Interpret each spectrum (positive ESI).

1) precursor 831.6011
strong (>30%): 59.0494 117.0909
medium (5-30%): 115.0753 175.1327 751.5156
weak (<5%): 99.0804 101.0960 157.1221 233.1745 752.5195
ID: Tentatively CC(O)COC(C)COC(C)COC(C)COC(C)COC(C)COC(C)COC(C)COC(C)COC(C)COC(C)COC(C)COC(C)COC(C)CO or a related isomer (C42H86O15, [M+H]+). Likely class: Organooxygen compounds. Estimated probability 0.52. Elutes at 403 s.
Peak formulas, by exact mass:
- 233.1745 = C12H25O4+
- 175.1327 = C9H19O3+
- 117.0909 = C6H13O2+
- 115.0753 = C6H11O2+
- 99.0804 = C6H11O+
- 59.0494 = C3H7O+
Structure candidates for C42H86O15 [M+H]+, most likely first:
- CC(O)COC(C)COC(C)COC(C)COC(C)COC(C)COC(C)COC(C)COC(C)COC(C)COC(C)COC(C)COC(C)COC(C)CO (0.46)
- none of these (0.54)

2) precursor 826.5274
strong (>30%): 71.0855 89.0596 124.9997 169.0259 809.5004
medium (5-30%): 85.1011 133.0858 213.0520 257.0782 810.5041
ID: Mass differences fit NH3 to 809.5004. Small ions: 133.0858 C6H13O3+, 89.0596 C4H9O2+, 85.1011 C6H13+, 71.0855 C5H11+. Elutes at 405 s.

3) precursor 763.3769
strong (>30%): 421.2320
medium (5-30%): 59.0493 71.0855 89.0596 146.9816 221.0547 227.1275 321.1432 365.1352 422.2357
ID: Small ions: 89.0596 C4H9O2+, 71.0855 C5H11+, 59.0493 C3H7O+. Elutes at 406 s.

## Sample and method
Source given for the study: built environment
Acquired on: Q Exactive
Preparation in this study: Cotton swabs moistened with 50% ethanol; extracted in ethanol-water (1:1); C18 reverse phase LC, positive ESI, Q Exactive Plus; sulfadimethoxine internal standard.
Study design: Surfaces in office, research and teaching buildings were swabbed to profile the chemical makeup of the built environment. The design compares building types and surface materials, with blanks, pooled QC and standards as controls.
Surface location: floor_addIfOfficeOrLab
Setting: office building
Material: linoleum surface swab
Method: C18 positive ESI Q Exactive Plus
Extract: 50% ethanol
Title: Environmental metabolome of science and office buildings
